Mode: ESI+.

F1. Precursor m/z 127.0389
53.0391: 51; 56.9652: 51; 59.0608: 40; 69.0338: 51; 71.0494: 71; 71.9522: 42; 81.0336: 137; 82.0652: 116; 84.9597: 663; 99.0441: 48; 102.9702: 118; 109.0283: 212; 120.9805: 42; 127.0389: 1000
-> Best ion formula, uncertain: C6H7O3+. Eluted at 6.7 min.

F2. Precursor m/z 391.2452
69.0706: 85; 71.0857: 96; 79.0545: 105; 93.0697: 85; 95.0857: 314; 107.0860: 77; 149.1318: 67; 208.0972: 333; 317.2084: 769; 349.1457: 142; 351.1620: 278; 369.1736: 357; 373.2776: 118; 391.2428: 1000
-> Low-mass fragments fit 149.1318 C11H17+, 107.0860 C8H11+, 95.0857 C7H11+, 93.0697 C7H9+, 79.0545 C6H7+, 71.0857 C5H11+, 69.0706 C5H9+. Eluted at 6.8 min.

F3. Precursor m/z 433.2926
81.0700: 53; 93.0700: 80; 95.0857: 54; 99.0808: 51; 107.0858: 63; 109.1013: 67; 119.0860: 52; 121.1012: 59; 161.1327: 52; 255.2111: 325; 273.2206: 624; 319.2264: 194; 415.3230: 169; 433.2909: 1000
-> Ranked ion formulas (unconfirmed): C26H41O5+ 0.19. Low-mass fragments fit 161.1327 C12H17+, 121.1012 C9H13+, 119.0860 C9H11+, 109.1013 C8H13+, 107.0858 C8H11+, 99.0808 C6H11O+, 95.0857 C7H11+, 93.0700 C7H9+, 81.0700 C6H9+. Eluted at 7.0 min.

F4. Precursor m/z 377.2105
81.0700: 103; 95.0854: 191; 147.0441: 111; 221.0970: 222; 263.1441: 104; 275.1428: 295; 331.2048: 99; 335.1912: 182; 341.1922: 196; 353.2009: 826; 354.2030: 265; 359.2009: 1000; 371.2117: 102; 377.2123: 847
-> Mass differences fit H2O to 359.2009. Low-mass fragments fit 95.0854 C7H11+, 81.0700 C6H9+. Eluted at 6.8 min.

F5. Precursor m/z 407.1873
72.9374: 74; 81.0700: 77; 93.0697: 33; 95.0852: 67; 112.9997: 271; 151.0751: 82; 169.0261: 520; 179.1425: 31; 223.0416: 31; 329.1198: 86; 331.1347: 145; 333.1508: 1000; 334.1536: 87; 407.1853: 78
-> Low-mass fragments fit 95.0852 C7H11+, 81.0700 C6H9+. Eluted at 7.0 min.

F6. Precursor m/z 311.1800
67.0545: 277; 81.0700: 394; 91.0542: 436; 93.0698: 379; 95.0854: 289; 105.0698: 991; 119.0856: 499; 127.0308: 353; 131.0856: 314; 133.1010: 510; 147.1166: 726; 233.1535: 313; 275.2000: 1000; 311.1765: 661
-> Low-mass fragments fit 147.1166 C11H15+, 133.1010 C10H13+, 131.0856 C10H11+, 119.0856 C9H11+, 105.0698 C8H9+, 95.0854 C7H11+, 93.0698 C7H9+, 91.0542 C7H7+, 81.0700 C6H9+, 67.0545 C5H7+. Possible markers: 91.0542 (benzyl or tropylium). Eluted at 7.0 min.

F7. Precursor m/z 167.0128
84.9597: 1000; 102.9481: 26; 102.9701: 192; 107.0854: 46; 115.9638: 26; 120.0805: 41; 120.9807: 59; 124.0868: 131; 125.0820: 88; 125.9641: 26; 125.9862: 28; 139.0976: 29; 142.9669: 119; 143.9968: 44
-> Likely calcium adduct ion: CaC5H7N2O2+. Eluted at 7.0 min.

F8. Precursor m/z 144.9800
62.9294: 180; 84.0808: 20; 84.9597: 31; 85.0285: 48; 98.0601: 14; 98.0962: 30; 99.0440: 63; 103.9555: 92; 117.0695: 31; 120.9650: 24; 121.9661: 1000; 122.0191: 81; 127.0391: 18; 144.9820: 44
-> Reads as inorganic or metal-containing ion. Eluted at 7.0 min.

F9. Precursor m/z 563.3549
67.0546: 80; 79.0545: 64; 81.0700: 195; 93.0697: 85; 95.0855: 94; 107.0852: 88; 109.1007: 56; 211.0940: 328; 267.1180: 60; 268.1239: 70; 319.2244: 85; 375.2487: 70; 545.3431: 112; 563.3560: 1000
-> Best ion formula, uncertain: C30H52NaO8+. Eluted at 6.7 min.
Assigned peaks: 563.3560 C30H52NaO8+ (precursor); 545.3431 C30H50NaO7+ (H2O lost); 375.2487 C21H36NaO4+; 319.2244 C18H32NaO3+; 211.0940 C9H16NaO4+; 109.1007 C8H13+; 107.0852 C8H11+; 95.0855 C7H11+; 93.0697 C7H9+; 81.0700 C6H9+; 79.0545 C6H7+; 67.0546 C5H7+

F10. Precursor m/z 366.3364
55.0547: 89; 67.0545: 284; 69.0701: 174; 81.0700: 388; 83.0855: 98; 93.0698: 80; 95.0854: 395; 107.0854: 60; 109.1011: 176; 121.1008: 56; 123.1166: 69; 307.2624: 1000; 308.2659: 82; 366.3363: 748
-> A weak lead: FA 18:2 ester of choline, C23H44NO2, [M]+. Eluted at 6.8 min.
Assigned peaks: 366.3363 C23H44NO2+ (precursor); 307.2624 C20H35O2+ (C3H9N lost); 123.1166 C9H15+; 121.1008 C9H13+; 109.1011 C8H13+; 107.0854 C8H11+; 95.0854 C7H11+; 93.0698 C7H9+; 83.0855 C6H11+; 81.0700 C6H9+; 69.0701 C5H9+; 67.0545 C5H7+; 55.0547 C4H7+

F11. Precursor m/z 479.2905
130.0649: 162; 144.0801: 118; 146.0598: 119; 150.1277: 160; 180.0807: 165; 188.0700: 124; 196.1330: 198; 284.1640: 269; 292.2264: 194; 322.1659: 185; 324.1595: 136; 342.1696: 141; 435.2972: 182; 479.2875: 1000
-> Best ion formula, uncertain: C29H39N2O4+. Eluted at 6.7 min.
Assigned peaks: 479.2875 C29H39N2O4+ (precursor); 342.1696 C20H24NO4+; 324.1595 C20H22NO3+; 292.2264 C18H30NO2+; 284.1640 C18H22NO2+; 196.1330 C11H18NO2+; 188.0700 C11H10NO2+; 180.0807 C13H10N+; 150.1277 C10H16N+; 146.0598 C9H8NO+; 144.0801 C10H10N+; 130.0649 C9H8N+

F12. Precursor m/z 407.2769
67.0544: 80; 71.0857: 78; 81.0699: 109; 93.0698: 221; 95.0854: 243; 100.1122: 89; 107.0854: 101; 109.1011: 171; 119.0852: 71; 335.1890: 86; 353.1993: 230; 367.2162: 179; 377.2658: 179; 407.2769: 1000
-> Mass differences fit CH2O to 377.2658. Low-mass fragments fit 119.0852 C9H11+, 109.1011 C8H13+, 107.0854 C8H11+, 100.1122 C6H14N+, 95.0854 C7H11+, 93.0698 C7H9+, 81.0699 C6H9+, 71.0857 C5H11+, 67.0544 C5H7+. Eluted at 6.7 min.

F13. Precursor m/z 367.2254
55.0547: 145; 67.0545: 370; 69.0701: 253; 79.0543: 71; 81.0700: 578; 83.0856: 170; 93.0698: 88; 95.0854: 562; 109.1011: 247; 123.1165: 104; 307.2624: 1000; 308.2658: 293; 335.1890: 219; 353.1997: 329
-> Best ion formula, uncertain: C17H36O6P+. The call may need more than this one scan. Eluted at 6.8 min.
Assigned peaks: 123.1165 C9H15+; 109.1011 C8H13+; 95.0854 C7H11+; 93.0698 C7H9+; 83.0856 C6H11+; 81.0700 C6H9+; 79.0543 C6H7+; 69.0701 C5H9+; 67.0545 C5H7+; 55.0547 C4H7+

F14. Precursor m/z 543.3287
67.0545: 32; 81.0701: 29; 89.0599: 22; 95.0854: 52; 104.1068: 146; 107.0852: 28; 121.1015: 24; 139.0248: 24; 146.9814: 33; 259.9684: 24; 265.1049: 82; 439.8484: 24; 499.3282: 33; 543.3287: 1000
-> Low-mass fragments fit 121.1015 C9H13+, 107.0852 C8H11+, 104.1068 C5H14NO+, 95.0854 C7H11+, 89.0599 C4H9O2+, 81.0701 C6H9+, 67.0545 C5H7+. Possible markers: 104.1068 (choline), 89.0599 (polyethylene glycol unit). Eluted at 6.7 min.

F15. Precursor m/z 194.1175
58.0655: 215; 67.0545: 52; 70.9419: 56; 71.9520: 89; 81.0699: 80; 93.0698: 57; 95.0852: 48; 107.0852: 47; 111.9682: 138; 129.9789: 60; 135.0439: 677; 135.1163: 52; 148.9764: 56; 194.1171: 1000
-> C11H16NO2+; most likely C11H16NO2 as [M]+. No structure assigned. Eluted at 7.0 min.
Chance of each structure for C11H16NO2 [M]+: (4-carboxyphenyl)methyl-trimethylazanium, C[N+](C)(C)Cc1ccc(C(=O)O)cc1: 0.53; other: 0.47
Assigned peaks: 194.1171 C11H16NO2+ (precursor); 135.1163 C10H15+ (CHNO2 lost); 135.0439 C8H7O2+ (C3H9N lost); 107.0852 C8H11+ (C3H5NO2 lost); 95.0852 C7H11+ (C4H5NO2 lost); 93.0698 C7H9+; 81.0699 C6H9+; 67.0545 C5H7+; 58.0655 C3H8N+

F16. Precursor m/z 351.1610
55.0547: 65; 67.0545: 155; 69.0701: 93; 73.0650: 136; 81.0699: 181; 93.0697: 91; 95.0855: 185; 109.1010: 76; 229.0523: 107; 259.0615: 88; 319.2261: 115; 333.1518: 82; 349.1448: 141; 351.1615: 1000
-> Best ion formula, uncertain: C19H27O4S+. This scan alone may not settle the call. Eluted at 6.9 min.
Chance of each structure for C19H26O4S [M+H]+: Propargite, C#CCOS(=O)OC1CCCCC1Oc1ccc(C(C)(C)C)cc1: 0.27; other: 0.73
Assigned peaks: 351.1615 C19H27O4S+ (precursor); 333.1518 C19H25O3S+ (H2O lost); 229.0523 C10H13O4S+; 109.1010 C8H13+; 95.0855 C7H11+; 93.0697 C7H9+; 81.0699 C6H9+; 73.0650 C4H9O+; 69.0701 C5H9+; 67.0545 C5H7+; 55.0547 C4H7+

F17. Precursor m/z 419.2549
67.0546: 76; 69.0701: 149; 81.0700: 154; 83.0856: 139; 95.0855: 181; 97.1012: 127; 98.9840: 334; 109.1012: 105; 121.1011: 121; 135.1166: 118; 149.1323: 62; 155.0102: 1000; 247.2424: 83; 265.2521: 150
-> Tentatively CPA(18:1(9Z)/0:0), CCCCCCCCC=CCCCCCCCC(=O)OCC1COP(=O)(O)O1 or a related isomer (C21H39O6P, [M+H]+). Class: Glycerophospholipids. Eluted at 6.9 min.
Assigned peaks: 265.2521 C18H33O+; 247.2424 C18H31+; 155.0102 C3H8O5P+; 149.1323 C11H17+; 135.1166 C10H15+; 121.1011 C9H13+; 109.1012 C8H13+; 98.9840 H4O4P+; 97.1012 C7H13+; 95.0855 C7H11+; 83.0856 C6H11+; 81.0700 C6H9+; 69.0701 C5H9+; 67.0546 C5H7+

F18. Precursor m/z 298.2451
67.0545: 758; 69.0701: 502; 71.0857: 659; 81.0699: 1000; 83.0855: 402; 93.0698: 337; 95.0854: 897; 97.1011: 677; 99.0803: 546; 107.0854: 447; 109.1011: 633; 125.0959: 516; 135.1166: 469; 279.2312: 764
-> The ion is C18H33O3+. What was isolated is the M+1 isotope of that ion. Eluted at 6.9 min.

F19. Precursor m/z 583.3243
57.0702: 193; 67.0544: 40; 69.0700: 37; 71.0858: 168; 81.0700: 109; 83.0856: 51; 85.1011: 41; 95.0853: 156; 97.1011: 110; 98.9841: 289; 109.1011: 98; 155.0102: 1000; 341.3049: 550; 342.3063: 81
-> Probably LPI 18:0, C27H53O12P, as [M+H-H2O]+. Eluted at 6.7 min.
Assigned peaks: 341.3049 C21H41O3+; 155.0102 C3H8O5P+; 109.1011 C8H13+; 98.9841 H4O4P+; 97.1011 C7H13+; 95.0853 C7H11+; 85.1011 C6H13+; 83.0856 C6H11+; 81.0700 C6H9+; 71.0858 C5H11+; 67.0544 C5H7+; 57.0702 C4H9+

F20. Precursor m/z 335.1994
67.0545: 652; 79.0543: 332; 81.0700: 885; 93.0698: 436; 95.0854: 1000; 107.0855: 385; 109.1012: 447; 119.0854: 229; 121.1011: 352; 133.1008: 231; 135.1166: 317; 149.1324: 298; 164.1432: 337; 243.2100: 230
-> Ranked ion formulas (unconfirmed): C23H27O2+ 0.58; C15H31N2O4S+ 0.17. Under C23H27O2+: peaks explained: 149.1324 C11H17+, 135.1166 C10H15+, 133.1008 C10H13+, 121.1011 C9H13+, 119.0854 C9H11+, 109.1012 C8H13+, 107.0855 C8H11+, 95.0854 C7H11+, 93.0698 C7H9+, 81.0700 C6H9+, 79.0543 C6H7+, 67.0545 C5H7+. Eluted at 6.9 min.

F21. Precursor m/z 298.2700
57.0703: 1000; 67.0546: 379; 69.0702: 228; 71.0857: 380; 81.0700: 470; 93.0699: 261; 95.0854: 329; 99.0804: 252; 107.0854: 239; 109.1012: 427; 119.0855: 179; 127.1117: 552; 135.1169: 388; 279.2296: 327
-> Low-mass fragments fit 95.0854 C7H11+, 93.0699 C7H9+, 81.0700 C6H9+, 71.0857 C5H11+, 69.0702 C5H9+, 67.0546 C5H7+, 57.0703 C4H9+. Eluted at 6.7 min.

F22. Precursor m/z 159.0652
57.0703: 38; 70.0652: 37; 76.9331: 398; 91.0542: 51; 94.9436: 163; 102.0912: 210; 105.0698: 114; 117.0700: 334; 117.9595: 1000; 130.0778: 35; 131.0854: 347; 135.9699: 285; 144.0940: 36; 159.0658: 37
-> Reads as inorganic or metal-containing ion. This scan alone may not settle the call. Eluted at 7.0 min.

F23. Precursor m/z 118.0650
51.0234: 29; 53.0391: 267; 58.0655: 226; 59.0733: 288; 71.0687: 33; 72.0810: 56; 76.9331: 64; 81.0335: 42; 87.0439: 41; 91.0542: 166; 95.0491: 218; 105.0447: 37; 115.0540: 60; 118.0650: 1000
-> The ion is C8H8N+. Eluted at 6.9 min.

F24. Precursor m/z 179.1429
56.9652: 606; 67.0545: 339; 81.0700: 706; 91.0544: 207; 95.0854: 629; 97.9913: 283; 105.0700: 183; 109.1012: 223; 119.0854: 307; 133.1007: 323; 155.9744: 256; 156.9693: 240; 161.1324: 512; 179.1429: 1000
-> C12H19O+; most likely C12H18O as [M+H]+. No structure assigned. Eluted at 6.7 min.
Chance of each structure for C12H18O [M+H]+: 2-cyclohexylidenecyclohexan-1-one, O=C1CCCCC1=C1CCCCC1: 0.34; dodeca-2,4,6-trienal, CCCCCC=CC=CC=CC=O: 0.05; other: 0.61
Assigned peaks: 179.1429 C12H19O+ (precursor); 161.1324 C12H17+ (H2O lost); 133.1007 C10H13+ (C2H6O lost); 119.0854 C9H11+ (C3H8O lost); 109.1012 C8H13+ (C4H6O lost); 105.0700 C8H9+ (C4H10O lost); 95.0854 C7H11+ (C5H8O lost); 91.0544 C7H7+ (C5H12O lost); 81.0700 C6H9+ (C6H10O lost); 67.0545 C5H7+

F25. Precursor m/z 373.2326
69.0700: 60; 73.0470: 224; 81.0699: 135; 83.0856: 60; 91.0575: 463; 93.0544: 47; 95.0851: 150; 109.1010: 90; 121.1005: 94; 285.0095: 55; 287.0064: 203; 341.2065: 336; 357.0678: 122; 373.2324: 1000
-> Mass differences fit CH4O to 341.2065. Low-mass fragments fit 121.1005 C9H13+, 109.1010 C8H13+, 95.0851 C7H11+, 93.0544 C3H9O3+, 83.0856 C6H11+, 81.0699 C6H9+, 69.0700 C5H9+. Eluted at 6.8 min.

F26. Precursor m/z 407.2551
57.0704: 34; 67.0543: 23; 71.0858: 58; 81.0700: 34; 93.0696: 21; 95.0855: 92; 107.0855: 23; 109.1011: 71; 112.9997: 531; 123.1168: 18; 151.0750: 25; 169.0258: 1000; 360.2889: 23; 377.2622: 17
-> C20H40O6P+; most likely C20H39O6P as [M+H]+. No structure assigned. Eluted at 7.0 min.
Chance of each structure: CCCCCCCCCCCCCCCC(=O)OCC1COP(=O)(OC)O1 as [M+H]+ (in silico): 0.16; CCCCCCCCCCCCCCCC(=O)OCC(O)COP(=O)(O)OC as [M+H-H2O]+: 0.09; other: 0.75
Assigned peaks: 169.0258 C4H10O5P+; 112.9997 CH6O4P+; 109.1011 C8H13+; 95.0855 C7H11+; 71.0858 C5H11+

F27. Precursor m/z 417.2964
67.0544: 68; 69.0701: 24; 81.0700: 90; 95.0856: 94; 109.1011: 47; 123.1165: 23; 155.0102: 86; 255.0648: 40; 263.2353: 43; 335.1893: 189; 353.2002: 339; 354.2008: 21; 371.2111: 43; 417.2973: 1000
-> Low-mass fragments fit 123.1165 C9H15+, 109.1011 C8H13+, 95.0856 C7H11+, 81.0700 C6H9+, 69.0701 C5H9+, 67.0544 C5H7+. Eluted at 6.9 min.

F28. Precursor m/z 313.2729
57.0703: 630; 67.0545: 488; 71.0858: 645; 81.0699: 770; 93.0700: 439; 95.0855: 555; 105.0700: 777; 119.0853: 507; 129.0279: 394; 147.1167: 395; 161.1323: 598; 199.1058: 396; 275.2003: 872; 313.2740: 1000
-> Best ion formula, uncertain: C19H37O3+. Eluted at 7.1 min.
Assigned peaks: 313.2740 C19H37O3+ (precursor); 161.1323 C12H17+; 147.1167 C11H15+; 119.0853 C9H11+; 105.0700 C8H9+; 95.0855 C7H11+; 93.0700 C7H9+; 81.0699 C6H9+; 71.0858 C5H11+; 67.0545 C5H7+; 57.0703 C4H9+

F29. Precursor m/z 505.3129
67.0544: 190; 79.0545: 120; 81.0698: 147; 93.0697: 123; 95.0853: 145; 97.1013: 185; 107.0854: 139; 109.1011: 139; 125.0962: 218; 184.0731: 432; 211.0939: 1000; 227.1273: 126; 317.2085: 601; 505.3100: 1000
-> Low-mass fragments fit 125.0962 C8H13O+, 109.1011 C8H13+, 107.0854 C8H11+, 97.1013 C7H13+, 95.0853 C7H11+, 93.0697 C7H9+, 81.0698 C6H9+, 79.0545 C6H7+, 67.0544 C5H7+. Eluted at 6.8 min.

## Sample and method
Source given for the study: C57BL/6N
Acquired on: Q Exactive
Material: control food
Time: post stress
Method: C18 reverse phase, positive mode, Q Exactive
Latitude and longitude as deposited: 42.06 N, 87.67 W
Extract: methanol-water (1:1)
Dataset: ONR Primary - Stool
